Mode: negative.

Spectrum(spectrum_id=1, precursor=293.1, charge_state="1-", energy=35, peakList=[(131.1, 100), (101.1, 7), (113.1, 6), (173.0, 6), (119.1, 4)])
Ion formula C12H21O8-; adduct and structure open. A better scan would help confirm this. Retention 1079 s.

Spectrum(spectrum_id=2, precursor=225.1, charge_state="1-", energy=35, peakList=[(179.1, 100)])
Best ion formula, uncertain: C7H13O8-. Retention 1079 s.

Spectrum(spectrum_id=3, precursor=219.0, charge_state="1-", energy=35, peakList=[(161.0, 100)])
Best ion formula, uncertain: C8H5Cl2O3-. Retention 1080 s.

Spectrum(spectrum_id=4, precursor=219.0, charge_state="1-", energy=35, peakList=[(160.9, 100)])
Best ion formula, uncertain: C8H5Cl2O3-. A better scan would help confirm this. Retention 1081 s.

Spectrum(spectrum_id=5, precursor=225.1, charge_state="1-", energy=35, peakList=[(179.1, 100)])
Best ion formula, uncertain: C7H13O8-. A better scan would help confirm this. Retention 1083 s.

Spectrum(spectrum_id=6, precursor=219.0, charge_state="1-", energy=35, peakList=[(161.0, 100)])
Best ion formula, uncertain: C8H5Cl2O3-. Retention 1083 s.

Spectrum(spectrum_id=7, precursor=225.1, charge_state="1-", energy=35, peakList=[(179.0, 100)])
Best ion formula, uncertain: C7H13O8-. A better scan would help confirm this. Retention 1084 s.

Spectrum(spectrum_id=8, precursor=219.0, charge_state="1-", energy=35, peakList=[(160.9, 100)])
Best ion formula, uncertain: C8H5Cl2O3-. A better scan would help confirm this. Retention 1085 s.

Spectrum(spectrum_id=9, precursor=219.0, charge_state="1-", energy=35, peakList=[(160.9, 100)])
Best ion formula, uncertain: C8H5Cl2O3-. A better scan would help confirm this. Retention 1087 s.

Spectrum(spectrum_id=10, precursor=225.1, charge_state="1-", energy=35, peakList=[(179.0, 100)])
Best ion formula, uncertain: C7H13O8-. A better scan would help confirm this. Retention 1088 s.

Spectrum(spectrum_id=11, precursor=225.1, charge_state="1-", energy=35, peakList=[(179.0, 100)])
Best ion formula, uncertain: C7H13O8-. A better scan would help confirm this. Retention 1092 s.

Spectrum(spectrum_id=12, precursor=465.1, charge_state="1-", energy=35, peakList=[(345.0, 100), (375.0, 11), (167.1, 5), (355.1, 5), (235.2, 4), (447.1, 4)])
[M-H]- of C21H22O12; best candidate, uncertain: O=C1c2c(cc(O)c(C3OC(CO)C(O)C(O)C3O)c2O)OC(c2ccc(O)c(O)c2)C1O. A better scan would help confirm this. Retention 1104 s.
Candidates for C21H22O12 [M-H]-, with the chance of each: O=C1c2c(cc(O)c(C3OC(CO)C(O)C(O)C3O)c2O)OC(c2ccc(O)c(O)c2)C1O: 57%; other: 43%

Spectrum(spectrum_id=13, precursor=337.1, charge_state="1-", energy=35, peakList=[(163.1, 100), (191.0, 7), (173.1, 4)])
Ion formula C16H17O8-; adduct and structure open. A better scan would help confirm this. Retention 1109 s.

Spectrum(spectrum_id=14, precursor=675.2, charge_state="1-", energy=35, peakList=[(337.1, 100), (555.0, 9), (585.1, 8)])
[2M-H]- of C16H18O8; a weak lead is O=C(C=Cc1ccc(O)cc1)OC1CC(O)(C(=O)O)CC(O)C1O or something close to it. Another ion of the same compound would help confirm this. Retention 1109 s.

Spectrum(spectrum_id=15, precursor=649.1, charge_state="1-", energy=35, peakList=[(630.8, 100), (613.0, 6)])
Likely inorganic or metal-containing ion. Retention 1113 s.

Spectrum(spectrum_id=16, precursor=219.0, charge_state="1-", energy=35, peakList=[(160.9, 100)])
Best ion formula, uncertain: C8H5Cl2O3-. A better scan would help confirm this. Retention 1118 s.

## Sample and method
Listed for the study as a whole: Jatropha curcas, blank sample
MS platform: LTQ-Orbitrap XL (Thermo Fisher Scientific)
Run details: organism: Jatropha curcas; tissue: fruit; dev stage: stage 1 (female flower-buds); isolate: KDRI2022_SE15_JC0001
Data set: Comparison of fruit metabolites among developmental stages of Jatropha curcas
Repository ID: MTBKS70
